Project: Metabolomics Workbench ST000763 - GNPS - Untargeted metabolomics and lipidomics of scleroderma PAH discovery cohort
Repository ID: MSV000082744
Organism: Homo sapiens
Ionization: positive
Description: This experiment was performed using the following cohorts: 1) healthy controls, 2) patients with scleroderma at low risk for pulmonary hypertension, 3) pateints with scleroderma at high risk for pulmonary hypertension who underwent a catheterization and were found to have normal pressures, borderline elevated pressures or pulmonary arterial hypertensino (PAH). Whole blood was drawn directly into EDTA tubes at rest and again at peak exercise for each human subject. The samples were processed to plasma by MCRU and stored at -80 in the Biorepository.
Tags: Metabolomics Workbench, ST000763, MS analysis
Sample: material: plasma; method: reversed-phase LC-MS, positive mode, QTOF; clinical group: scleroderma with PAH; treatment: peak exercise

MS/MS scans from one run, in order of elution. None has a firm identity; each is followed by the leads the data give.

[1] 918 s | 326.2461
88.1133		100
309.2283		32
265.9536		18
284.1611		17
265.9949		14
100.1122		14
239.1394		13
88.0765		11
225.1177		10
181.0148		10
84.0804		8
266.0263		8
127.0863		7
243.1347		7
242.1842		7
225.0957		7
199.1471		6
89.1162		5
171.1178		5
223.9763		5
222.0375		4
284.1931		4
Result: By mass alone: 100.1122 C6H14N+, 88.0765 C4H10NO+, 84.0804 C5H10N+.

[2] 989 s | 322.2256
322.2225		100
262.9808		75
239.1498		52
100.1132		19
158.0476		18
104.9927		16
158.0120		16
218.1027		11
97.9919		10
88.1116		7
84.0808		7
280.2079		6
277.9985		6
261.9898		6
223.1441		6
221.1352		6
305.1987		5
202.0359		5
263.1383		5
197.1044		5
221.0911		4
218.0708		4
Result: By mass alone: 100.1132 C6H14N+, 88.1116 C5H14N+, 84.0808 C5H10N+.

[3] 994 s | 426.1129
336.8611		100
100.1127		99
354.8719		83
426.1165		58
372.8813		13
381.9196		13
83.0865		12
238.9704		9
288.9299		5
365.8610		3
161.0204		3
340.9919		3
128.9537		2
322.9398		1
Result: By mass alone: 100.1127 C6H14N+, 83.0865 C6H11+.
